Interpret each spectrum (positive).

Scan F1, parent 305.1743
Mz:81.0705 rel:12 ion:C6H9+;
Mz:93.0703 rel:9 ion:C7H9+;
Mz:95.0496 rel:8 ion:C6H7O+;
Mz:95.0860 rel:8 ion:C7H11+;
Mz:105.0703 rel:9 ion:C8H9+;
Mz:107.0860 rel:9 ion:C8H11+;
Mz:109.0652 rel:18 ion:C7H9O+;
Mz:121.0650 rel:13 ion:C8H9O+;
Mz:121.1015 rel:23 ion:C9H13+;
Mz:123.0807 rel:8 ion:C8H11O+;
Mz:165.0548 rel:11 ion:C9H9O3+;
Mz:173.1327 rel:8 ion:C13H17+;
Mz:189.0909 rel:8 ion:C12H13O2+;
Mz:193.0861 rel:9 ion:C11H13O3+;
Mz:207.1013 rel:10 ion:C12H15O3+ (loss of C6H10O);
Mz:269.1540 rel:8 ion:C18H21O2+ (loss of 2 H2O);
Mz:287.1642 rel:27 ion:C18H23O3+ (loss of H2O);
Mz:305.1744 rel:100 ion:C18H25O4+ (precursor)
Assignment: The ion is C18H25O4+. A better scan would help confirm this. Estimated probability 0.97. Eluted at 540 s.

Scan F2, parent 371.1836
Mz:79.0548 rel:13 ion:C6H7+;
Mz:81.0705 rel:20 ion:C6H9+;
Mz:83.0861 rel:14 ion:C6H11+;
Mz:91.0547 rel:15 ion:C7H7+;
Mz:93.0705 rel:18 ion:C7H9+;
Mz:95.0496 rel:17 ion:C6H7O+;
Mz:95.0860 rel:24 ion:C7H11+;
Mz:105.0703 rel:13 ion:C8H9+;
Mz:107.0859 rel:17 ion:C8H11+;
Mz:109.0651 rel:29 ion:C7H9O+;
Mz:109.1016 rel:13 ion:C8H13+;
Mz:115.0758 rel:13 ion:C6H11O2+;
Mz:119.0858 rel:15 ion:C9H11+;
Mz:123.0807 rel:12 ion:C8H11O+;
Mz:131.0856 rel:12 ion:C10H11+;
Mz:135.0806 rel:15 ion:C9H11O+;
Mz:149.0962 rel:12 ion:C10H13O+;
Mz:371.1827 rel:100 ion:C20H28NaO5+ (precursor)
Assignment: Best ion formula, uncertain: C20H28NaO5+. Estimated probability 0.71. Eluted at 541 s.

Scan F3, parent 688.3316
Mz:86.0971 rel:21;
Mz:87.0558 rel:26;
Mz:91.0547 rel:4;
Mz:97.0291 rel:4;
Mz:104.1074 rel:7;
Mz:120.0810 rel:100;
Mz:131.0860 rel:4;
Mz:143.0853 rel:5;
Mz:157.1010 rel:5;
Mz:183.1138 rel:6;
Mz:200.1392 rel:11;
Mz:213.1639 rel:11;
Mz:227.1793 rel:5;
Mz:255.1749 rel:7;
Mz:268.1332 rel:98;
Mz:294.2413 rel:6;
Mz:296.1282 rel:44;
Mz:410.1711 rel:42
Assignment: By mass alone: 157.1010 C12H13+, 104.1074 C5H14NO+, 87.0558 C3H7N2O+, 86.0971 C5H12N+. Often a marker: 86.0971 (leucine or isoleucine immonium); isomers are possible. No formula scored well. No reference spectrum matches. Eluted at 543 s.

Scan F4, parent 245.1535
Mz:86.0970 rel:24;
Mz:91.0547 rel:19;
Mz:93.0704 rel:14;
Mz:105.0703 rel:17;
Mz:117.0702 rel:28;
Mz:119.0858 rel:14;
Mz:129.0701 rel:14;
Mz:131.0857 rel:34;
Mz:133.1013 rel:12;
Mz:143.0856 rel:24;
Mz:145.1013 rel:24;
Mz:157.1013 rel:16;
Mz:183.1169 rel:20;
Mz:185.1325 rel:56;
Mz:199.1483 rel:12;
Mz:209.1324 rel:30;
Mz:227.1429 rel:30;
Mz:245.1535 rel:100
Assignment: Losses from the precursor: H2O to 227.1429, 2 H2O to 209.1324, CH2O2 to 199.1483, C2H4O2 to 185.1325. By mass alone: 157.1013 C12H13+, 145.1013 C11H13+, 143.0856 C11H11+, 133.1013 C10H13+, 131.0857 C10H11+, 129.0701 C10H9+, 119.0858 C9H11+, 117.0702 C9H9+, 105.0703 C8H9+, 93.0704 C7H9+, 91.0547 C7H7+, 86.0970 C5H12N+. Often a marker: 91.0547 (benzyl or tropylium), 86.0970 (leucine or isoleucine immonium); isomers are possible. No formula scored well. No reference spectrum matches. Eluted at 546 s.

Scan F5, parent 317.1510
Mz:79.0548 rel:19 ion:C6H7+;
Mz:81.0705 rel:24 ion:C6H9+;
Mz:91.0547 rel:20 ion:C7H7+;
Mz:93.0703 rel:23 ion:C7H9+;
Mz:95.0860 rel:20 ion:C7H11+;
Mz:105.0105 rel:100 ion:C4H6ClO+;
Mz:105.0703 rel:19 ion:C8H9+;
Mz:107.0859 rel:18 ion:C8H11+;
Mz:117.0701 rel:15 ion:C9H9+;
Mz:119.0857 rel:32 ion:C9H11+;
Mz:131.0857 rel:20 ion:C10H11+;
Mz:133.1013 rel:29 ion:C10H13+;
Mz:135.1169 rel:24 ion:C10H15+;
Mz:155.0704 rel:16 ion:C8H11O3+;
Mz:161.0960 rel:18 ion:C11H13O+;
Mz:257.1302 rel:17 ion:C14H22ClO2+ (loss of C2H4O2);
Mz:299.1400 rel:22;
Mz:299.1981 rel:16
Assignment: Likely formula C16H25ClO4 ([M+H]+, ion C16H26ClO4+). This ion alone may not settle the call. Estimated probability 0.70. Eluted at 551 s.

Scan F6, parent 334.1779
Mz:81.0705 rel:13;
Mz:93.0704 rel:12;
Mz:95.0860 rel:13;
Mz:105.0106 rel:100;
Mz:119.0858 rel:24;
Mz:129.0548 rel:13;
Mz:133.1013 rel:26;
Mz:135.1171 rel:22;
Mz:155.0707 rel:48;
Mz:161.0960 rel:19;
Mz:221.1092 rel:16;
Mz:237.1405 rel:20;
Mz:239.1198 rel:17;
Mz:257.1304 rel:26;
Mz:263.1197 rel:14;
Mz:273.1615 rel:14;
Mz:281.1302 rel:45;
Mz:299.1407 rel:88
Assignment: Likely calcium adduct ion: CaC13H30N2O5+. Estimated probability 0.54. Eluted at 552 s.

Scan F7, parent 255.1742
Mz:93.0703 rel:12 ion:C7H9+;
Mz:95.0860 rel:22 ion:C7H11+;
Mz:105.0703 rel:14 ion:C8H9+;
Mz:107.0859 rel:21 ion:C8H11+;
Mz:109.1016 rel:23 ion:C8H13+;
Mz:119.0858 rel:13 ion:C9H11+;
Mz:121.1015 rel:37 ion:C9H13+;
Mz:133.0650 rel:55 ion:C9H9O+;
Mz:135.1170 rel:12 ion:C10H15+;
Mz:149.0961 rel:17 ion:C10H13O+;
Mz:163.1482 rel:13 ion:C12H19+ (loss of C6H4O);
Mz:191.1794 rel:21;
Mz:197.1328 rel:25 ion:C15H17+ (loss of C3H6O);
Mz:209.1170 rel:15;
Mz:213.1637 rel:14 ion:C16H21+ (loss of C2H2O);
Mz:219.1744 rel:14;
Mz:237.1848 rel:36;
Mz:255.1741 rel:100 ion:C18H23O+ (precursor)
Assignment: Best ion formula, uncertain: C18H23O+. Estimated probability 0.89. Eluted at 556 s.

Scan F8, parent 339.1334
Mz:81.0706 rel:5 ion:C6H9+;
Mz:91.0548 rel:6 ion:C7H7+;
Mz:93.0704 rel:4 ion:C7H9+;
Mz:95.0861 rel:4;
Mz:97.0653 rel:5 ion:C6H9O+;
Mz:105.0703 rel:6 ion:C8H9+;
Mz:107.0859 rel:5 ion:C8H11+;
Mz:109.0651 rel:6 ion:C7H9O+;
Mz:117.0703 rel:4;
Mz:129.0700 rel:4 ion:C10H9+;
Mz:131.0856 rel:5 ion:C10H11+;
Mz:133.1013 rel:4 ion:C10H13+;
Mz:143.0856 rel:4;
Mz:145.1012 rel:4 ion:C11H13+;
Mz:169.1013 rel:4 ion:C13H13+;
Mz:173.0963 rel:6 ion:C12H13O+;
Mz:303.1566 rel:100 ion:C16H24NaO4+ (loss of HCl);
Mz:339.1331 rel:92 ion:C16H25ClNaO4+ (precursor)
Assignment: Likely formula C16H25ClO4 ([M+Na]+, ion C16H25ClNaO4+). Estimated probability 0.81. Eluted at 556 s.

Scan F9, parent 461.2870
Mz:79.0548 rel:3 ion:C6H7+;
Mz:81.0705 rel:4 ion:C6H9+;
Mz:91.0547 rel:5 ion:C7H7+;
Mz:93.0705 rel:4 ion:C7H9+;
Mz:95.0495 rel:3 ion:C6H7O+;
Mz:104.1075 rel:4;
Mz:105.0701 rel:4 ion:C8H9+;
Mz:107.0860 rel:3 ion:C8H11+;
Mz:117.0701 rel:3 ion:C9H9+;
Mz:119.0857 rel:3 ion:C9H11+;
Mz:131.0858 rel:4 ion:C10H11+;
Mz:135.0807 rel:5 ion:C9H11O+;
Mz:173.0960 rel:3 ion:C12H13O+;
Mz:234.1123 rel:15;
Mz:359.2556 rel:11 ion:C21H36NaO3+;
Mz:417.2983 rel:3 ion:C24H42NaO4+ (loss of CO2);
Mz:425.1939 rel:3;
Mz:461.2887 rel:100 ion:C25H42NaO6+ (precursor)
Assignment: The ion is C25H42NaO6+. This ion alone may not settle the call. Estimated probability 0.97. Eluted at 563 s.

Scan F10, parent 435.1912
Mz:79.0538 rel:3;
Mz:81.0693 rel:4;
Mz:91.0536 rel:4;
Mz:93.0693 rel:3;
Mz:95.0484 rel:3;
Mz:95.0848 rel:3;
Mz:97.0277 rel:3;
Mz:105.0690 rel:3;
Mz:107.0859 rel:3;
Mz:119.0858 rel:4;
Mz:131.0856 rel:3;
Mz:245.1293 rel:6 ion:C11H23ClNaO2+;
Mz:301.1407 rel:10 ion:C16H22NaO4+;
Mz:381.2047 rel:3;
Mz:397.1991 rel:11;
Mz:399.2146 rel:100 ion:C22H32NaO5+ (loss of HCl);
Mz:418.2382 rel:2;
Mz:435.1888 rel:36 ion:C22H33ClNaO5+ (precursor)
Assignment: Likely formula C22H33ClO5 ([M+Na]+, ion C22H33ClNaO5+). Estimated probability 0.88. Eluted at 568 s.

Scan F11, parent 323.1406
Mz:79.0549 rel:34 ion:C6H7+;
Mz:81.0705 rel:41 ion:C6H9+;
Mz:91.0548 rel:47 ion:C7H7+;
Mz:93.0704 rel:36 ion:C7H9+;
Mz:105.0703 rel:58 ion:C8H9+;
Mz:107.0495 rel:84 ion:C7H7O+;
Mz:119.0857 rel:49 ion:C9H11+;
Mz:121.0651 rel:39 ion:C8H9O+;
Mz:129.0700 rel:35 ion:C10H9+;
Mz:131.0858 rel:46 ion:C10H11+;
Mz:133.0650 rel:36 ion:C9H9O+;
Mz:133.1013 rel:64 ion:C10H13+;
Mz:143.0856 rel:37 ion:C11H11+;
Mz:145.1013 rel:41 ion:C11H13+;
Mz:173.0962 rel:100 ion:C12H13O+;
Mz:175.1118 rel:39 ion:C12H15O+;
Mz:269.1535 rel:60 ion:C18H21O2+ (loss of CH3K);
Mz:305.1308 rel:49 ion:C19H22KO+ (loss of H2O)
Assignment: Best ion formula, uncertain: C19H24KO2+. This ion alone may not settle the call. Estimated probability 0.53. Eluted at 574 s.

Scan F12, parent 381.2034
Mz:79.0549 rel:6 ion:C6H7+;
Mz:81.0705 rel:9 ion:C6H9+;
Mz:91.0548 rel:10 ion:C7H7+;
Mz:93.0703 rel:7 ion:C7H9+;
Mz:95.0860 rel:7 ion:C7H11+;
Mz:105.0702 rel:6 ion:C8H9+;
Mz:107.0858 rel:6 ion:C8H11+;
Mz:109.0652 rel:5 ion:C7H9O+;
Mz:117.0703 rel:6 ion:C9H9+;
Mz:119.0859 rel:7 ion:C9H11+;
Mz:131.0857 rel:6 ion:C10H11+;
Mz:133.1012 rel:5 ion:C10H13+;
Mz:143.0857 rel:6 ion:C11H11+;
Mz:171.0631 rel:10 ion:C6H12NaO4+;
Mz:271.1310 rel:5 ion:C15H20NaO3+;
Mz:345.2988 rel:5;
Mz:363.1936 rel:7 ion:C22H28NaO3+ (loss of H2O);
Mz:381.2042 rel:100 ion:C22H30NaO4+ (precursor)
Assignment: Likely formula C22H30O4 ([M+Na]+, ion C22H30NaO4+). Estimated probability 0.77. Eluted at 575 s.

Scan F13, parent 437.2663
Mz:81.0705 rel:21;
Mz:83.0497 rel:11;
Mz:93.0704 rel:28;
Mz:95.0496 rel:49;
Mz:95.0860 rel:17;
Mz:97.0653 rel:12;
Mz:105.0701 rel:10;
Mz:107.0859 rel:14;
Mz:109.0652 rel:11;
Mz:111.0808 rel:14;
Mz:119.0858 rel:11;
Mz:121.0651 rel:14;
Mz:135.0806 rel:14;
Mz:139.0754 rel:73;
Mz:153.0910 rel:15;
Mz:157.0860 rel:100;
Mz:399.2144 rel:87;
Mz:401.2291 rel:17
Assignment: By mass alone: 157.0860 C8H13O3+, 135.0806 C9H11O+, 121.0651 C8H9O+, 119.0858 C9H11+, 111.0808 C7H11O+, 109.0652 C7H9O+, 107.0859 C8H11+, 105.0701 C8H9+, 97.0653 C6H9O+, 95.0860 C7H11+, 95.0496 C6H7O+, 93.0704 C7H9+, 83.0497 C5H7O+, 81.0705 C6H9+. No formula scored well. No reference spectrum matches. Eluted at 576 s.

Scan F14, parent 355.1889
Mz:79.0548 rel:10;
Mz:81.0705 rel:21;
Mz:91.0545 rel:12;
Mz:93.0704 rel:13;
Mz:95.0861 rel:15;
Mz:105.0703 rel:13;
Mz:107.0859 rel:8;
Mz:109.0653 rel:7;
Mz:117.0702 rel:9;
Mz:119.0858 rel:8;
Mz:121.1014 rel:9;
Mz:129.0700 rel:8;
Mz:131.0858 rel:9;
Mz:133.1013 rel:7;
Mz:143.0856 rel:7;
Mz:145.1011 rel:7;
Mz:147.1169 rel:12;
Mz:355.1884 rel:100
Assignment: Candidate ion formulas, none certain: C22H27O4+ (score 0.84, explains 100%). Under C22H27O4+: fragments: 147.1169 C11H15+, 145.1011 C11H13+, 143.0856 C11H11+, 133.1013 C10H13+, 131.0858 C10H11+, 129.0700 C10H9+, 121.1014 C9H13+, 119.0858 C9H11+, 117.0702 C9H9+, 109.0653 C7H9O+, 107.0859 C8H11+, 105.0703 C8H9+, 95.0861 C7H11+, 93.0704 C7H9+, 91.0545 C7H7+, 81.0705 C6H9+, 79.0548 C6H7+. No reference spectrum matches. Eluted at 576 s.

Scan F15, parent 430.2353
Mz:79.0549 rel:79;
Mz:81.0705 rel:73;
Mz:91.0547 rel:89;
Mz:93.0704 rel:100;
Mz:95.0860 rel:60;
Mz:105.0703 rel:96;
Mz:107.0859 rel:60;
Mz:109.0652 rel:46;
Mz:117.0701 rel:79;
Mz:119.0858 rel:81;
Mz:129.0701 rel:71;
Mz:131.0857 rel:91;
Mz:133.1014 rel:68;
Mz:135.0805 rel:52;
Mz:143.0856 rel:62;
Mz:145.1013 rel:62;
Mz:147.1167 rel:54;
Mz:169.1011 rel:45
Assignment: By mass alone: 169.1011 C13H13+, 147.1167 C11H15+, 145.1013 C11H13+, 143.0856 C11H11+, 135.0805 C9H11O+, 133.1014 C10H13+, 131.0857 C10H11+, 129.0701 C10H9+, 119.0858 C9H11+, 117.0701 C9H9+, 109.0652 C7H9O+, 107.0859 C8H11+, 105.0703 C8H9+, 95.0860 C7H11+, 93.0704 C7H9+, 91.0547 C7H7+, 81.0705 C6H9+, 79.0549 C6H7+. Often a marker: 91.0547 (benzyl or tropylium); isomers are possible. Candidate ion formulas, none certain: C21H37NO6P+ (score 0.21, explains 96%). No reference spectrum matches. Eluted at 580 s.

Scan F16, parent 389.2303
Mz:79.0549 rel:8 ion:C6H7+;
Mz:81.0705 rel:8 ion:C6H9+;
Mz:91.0547 rel:8 ion:C7H7+;
Mz:93.0704 rel:10 ion:C7H9+;
Mz:95.0860 rel:7 ion:C7H11+;
Mz:105.0703 rel:9 ion:C8H9+;
Mz:107.0860 rel:6 ion:C8H11+;
Mz:109.0652 rel:8 ion:C7H9O+;
Mz:119.0857 rel:7 ion:C9H11+;
Mz:129.0698 rel:6 ion:C10H9+;
Mz:131.0855 rel:8 ion:C10H11+;
Mz:145.1015 rel:6 ion:C11H13+;
Mz:187.1117 rel:10 ion:C13H15O+;
Mz:297.1847 rel:7 ion:C20H25O2+ (loss of CH9NaO3);
Mz:353.1742 rel:14;
Mz:353.2310 rel:17;
Mz:371.2231 rel:6;
Mz:389.2317 rel:100 ion:C21H34NaO5+ (precursor)
Assignment: Likely formula C21H34O5 ([M+Na]+, ion C21H34NaO5+). A better scan would help confirm this. Estimated probability 0.81. Eluted at 581 s.

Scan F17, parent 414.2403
Mz:79.0549 rel:69 ion:C6H7+;
Mz:81.0705 rel:78 ion:C6H9+;
Mz:91.0548 rel:100 ion:C7H7+;
Mz:93.0704 rel:92 ion:C7H9+;
Mz:105.0703 rel:87 ion:C8H9+;
Mz:107.0859 rel:51 ion:C8H11+;
Mz:117.0702 rel:91 ion:C9H9+;
Mz:119.0858 rel:84 ion:C9H11+;
Mz:129.0701 rel:78 ion:C10H9+;
Mz:131.0856 rel:100 ion:C10H11+;
Mz:133.1012 rel:53 ion:C10H13+;
Mz:141.0699 rel:58 ion:C11H9+;
Mz:143.0856 rel:84 ion:C11H11+;
Mz:145.1012 rel:83 ion:C11H13+;
Mz:155.0855 rel:52 ion:C12H11+;
Mz:157.1012 rel:63 ion:C12H13+;
Mz:169.1011 rel:86 ion:C13H13+;
Mz:171.1168 rel:55 ion:C13H15+
Assignment: Likely formula C22H33ClO4 ([M+NH4]+, ion C22H37ClNO4+). This ion alone may not settle the call. Estimated probability 0.76. Eluted at 587 s.

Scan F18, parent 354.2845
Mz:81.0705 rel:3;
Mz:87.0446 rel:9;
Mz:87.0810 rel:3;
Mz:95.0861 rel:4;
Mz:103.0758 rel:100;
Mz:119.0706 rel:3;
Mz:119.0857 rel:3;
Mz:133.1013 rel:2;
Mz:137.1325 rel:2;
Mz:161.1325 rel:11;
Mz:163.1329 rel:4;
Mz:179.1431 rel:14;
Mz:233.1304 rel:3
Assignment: By mass alone: 103.0758 C5H11O2+, 87.0446 C4H7O2+. No formula scored well. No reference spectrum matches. Eluted at 588 s.

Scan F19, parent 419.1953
Mz:79.0549 rel:6 ion:C6H7+;
Mz:81.0705 rel:5 ion:C6H9+;
Mz:91.0548 rel:5 ion:C7H7+;
Mz:93.0704 rel:5 ion:C7H9+;
Mz:95.0860 rel:3;
Mz:105.0702 rel:5 ion:C8H9+;
Mz:107.0860 rel:6 ion:C8H11+;
Mz:109.0649 rel:3;
Mz:119.0859 rel:3;
Mz:131.0858 rel:3;
Mz:135.0806 rel:3;
Mz:145.1014 rel:3;
Mz:285.1461 rel:15 ion:C16H22NaO3+;
Mz:325.1775 rel:8 ion:C19H26NaO3+ (loss of C3H7ClO);
Mz:365.2086 rel:4;
Mz:381.2042 rel:6;
Mz:383.2197 rel:100 ion:C22H32NaO4+ (loss of HCl);
Mz:419.1971 rel:13 ion:C22H33ClNaO4+ (precursor)
Assignment: Likely formula C22H33ClO4 ([M+Na]+, ion C22H33ClNaO4+). Estimated probability 0.83. Eluted at 589 s.

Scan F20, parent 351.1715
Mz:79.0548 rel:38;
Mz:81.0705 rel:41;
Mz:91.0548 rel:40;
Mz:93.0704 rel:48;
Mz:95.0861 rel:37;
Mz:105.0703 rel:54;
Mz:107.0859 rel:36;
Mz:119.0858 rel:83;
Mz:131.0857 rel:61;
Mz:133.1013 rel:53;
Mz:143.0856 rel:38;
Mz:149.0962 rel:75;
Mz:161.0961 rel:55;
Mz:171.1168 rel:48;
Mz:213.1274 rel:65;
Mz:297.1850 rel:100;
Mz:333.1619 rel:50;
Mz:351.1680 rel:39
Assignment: Losses from the precursor: H2O to 333.1619. By mass alone: 171.1168 C13H15+, 149.0962 C10H13O+, 143.0856 C11H11+, 133.1013 C10H13+, 131.0857 C10H11+, 119.0858 C9H11+, 107.0859 C8H11+, 105.0703 C8H9+, 95.0861 C7H11+, 93.0704 C7H9+, 91.0548 C7H7+, 81.0705 C6H9+, 79.0548 C6H7+. Often a marker: 91.0548 (benzyl or tropylium); isomers are possible. No formula scored well. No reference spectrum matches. Eluted at 598 s.

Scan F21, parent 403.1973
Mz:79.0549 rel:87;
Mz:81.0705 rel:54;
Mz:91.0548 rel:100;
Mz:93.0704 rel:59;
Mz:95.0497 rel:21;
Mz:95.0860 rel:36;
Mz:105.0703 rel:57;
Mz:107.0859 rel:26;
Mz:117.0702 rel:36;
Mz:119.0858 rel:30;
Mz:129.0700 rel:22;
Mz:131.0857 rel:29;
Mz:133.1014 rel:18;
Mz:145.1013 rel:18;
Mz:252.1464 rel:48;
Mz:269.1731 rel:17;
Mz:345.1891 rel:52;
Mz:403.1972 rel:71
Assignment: By mass alone: 145.1013 C11H13+, 133.1014 C10H13+, 131.0857 C10H11+, 129.0700 C10H9+, 119.0858 C9H11+, 117.0702 C9H9+, 107.0859 C8H11+, 105.0703 C8H9+, 95.0860 C7H11+, 95.0497 C6H7O+, 93.0704 C7H9+, 91.0548 C7H7+, 81.0705 C6H9+, 79.0549 C6H7+. Often a marker: 91.0548 (benzyl or tropylium); isomers are possible. Candidate ion formulas, none certain: C20H27N4O5+ (score 0.34, explains 85%). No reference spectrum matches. Eluted at 609 s.

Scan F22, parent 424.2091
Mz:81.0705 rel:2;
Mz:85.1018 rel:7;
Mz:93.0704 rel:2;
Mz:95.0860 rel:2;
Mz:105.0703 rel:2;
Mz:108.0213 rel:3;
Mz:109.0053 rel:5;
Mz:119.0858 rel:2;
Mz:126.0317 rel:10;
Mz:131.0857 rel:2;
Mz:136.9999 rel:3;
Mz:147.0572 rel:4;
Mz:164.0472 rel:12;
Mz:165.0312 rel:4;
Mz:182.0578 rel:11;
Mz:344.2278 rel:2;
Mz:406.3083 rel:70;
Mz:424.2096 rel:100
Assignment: The ion is C23H31NNaO5+. This ion alone may not settle the call. Eluted at 613 s.

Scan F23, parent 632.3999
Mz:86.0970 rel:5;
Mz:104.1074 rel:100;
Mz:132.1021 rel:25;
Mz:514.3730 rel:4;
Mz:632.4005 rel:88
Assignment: By mass alone: 132.1021 C6H14NO2+, 104.1074 C5H14NO+, 86.0970 C5H12N+. Often a marker: 104.1074 (choline); isomers are possible. Candidate ion formulas, none certain: C32H58NO11+ (score 0.78, explains 97%). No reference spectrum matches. Eluted at 614 s.

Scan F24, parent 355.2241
Mz:79.0549 rel:24 ion:C6H7+;
Mz:81.0705 rel:41 ion:C6H9+;
Mz:83.0862 rel:28 ion:C6H11+;
Mz:91.0547 rel:27 ion:C7H7+;
Mz:93.0704 rel:29 ion:C7H9+;
Mz:95.0860 rel:30 ion:C7H11+;
Mz:98.9848 rel:24 ion:H4O4P+;
Mz:105.0703 rel:29 ion:C8H9+;
Mz:107.0496 rel:30 ion:C7H7O+;
Mz:109.0652 rel:33 ion:C7H9O+;
Mz:109.1016 rel:35 ion:C8H13+;
Mz:117.0704 rel:22 ion:C9H9+;
Mz:119.0859 rel:22 ion:C9H11+;
Mz:133.1014 rel:23 ion:C10H13+;
Mz:149.0598 rel:24 ion:C9H9O2+;
Mz:199.0732 rel:100 ion:C6H16O5P+;
Mz:255.1360 rel:30 ion:C10H24O5P+;
Mz:355.2266 rel:30 ion:C16H36O6P+ (precursor)
Assignment: Likely formula C16H35O6P ([M+H]+, ion C16H36O6P+). Estimated probability 0.87. Eluted at 623 s.
Structure candidates for C16H35O6P [M+H]+, most likely first: CCCCOCCOP(=O)(OCCCC)OCCOCCCC (in silico) (0.21); not listed (0.79)

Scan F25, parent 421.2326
Mz:79.0549 rel:8 ion:C6H7+;
Mz:81.0705 rel:10 ion:C6H9+;
Mz:91.0548 rel:7 ion:C7H7+;
Mz:93.0703 rel:9 ion:C7H9+;
Mz:95.0861 rel:9 ion:C7H11+;
Mz:97.0288 rel:6 ion:C5H5O2+;
Mz:105.0704 rel:7 ion:C8H9+;
Mz:107.0861 rel:8 ion:C8H11+;
Mz:109.1017 rel:6 ion:C8H13+;
Mz:117.0701 rel:6 ion:C9H9+;
Mz:119.0858 rel:8 ion:C9H11+;
Mz:131.0856 rel:8 ion:C10H11+;
Mz:143.0856 rel:6 ion:C11H11+;
Mz:146.9819 rel:27 ion:C2H5NaO4P+;
Mz:221.0549 rel:8 ion:C6H15NaO5P+;
Mz:321.1440 rel:26 ion:C12H27NaO6P+;
Mz:341.2663 rel:48 ion:C18H38NaO4+ (loss of HPO3);
Mz:421.2334 rel:100 ion:C18H39NaO7P+ (precursor)
Assignment: Likely Tri(butoxyethyl)phosphate, CCCCOCCOP(=O)(OCCOCCCC)OCCOCCCC or a close isomer (C18H39O7P, [M+Na]+). Estimated probability 0.74. Eluted at 629 s.
Structure candidates for C18H39O7P [M+Na]+, most likely first: Tri(butoxyethyl)phosphate, CCCCOCCOP(=O)(OCCOCCCC)OCCOCCCC (0.31); tris(6-hydroxyhexyl) phosphate, O=P(OCCCCCCO)(OCCCCCCO)OCCCCCCO (0.14); tris[2-(2-methylpropoxy)ethyl] phosphate, CC(C)COCCOP(=O)(OCCOCC(C)C)OCCOCC(C)C (0.05); not listed (0.50)

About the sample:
Source given for the study: Lingulodinium
Acquired on: Q Exactive
Study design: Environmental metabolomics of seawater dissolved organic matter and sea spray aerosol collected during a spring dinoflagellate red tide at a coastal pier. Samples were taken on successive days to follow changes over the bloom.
Method: positive mode
Material: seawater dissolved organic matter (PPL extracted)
Setting: coastal pier, red tide bloom
Dataset: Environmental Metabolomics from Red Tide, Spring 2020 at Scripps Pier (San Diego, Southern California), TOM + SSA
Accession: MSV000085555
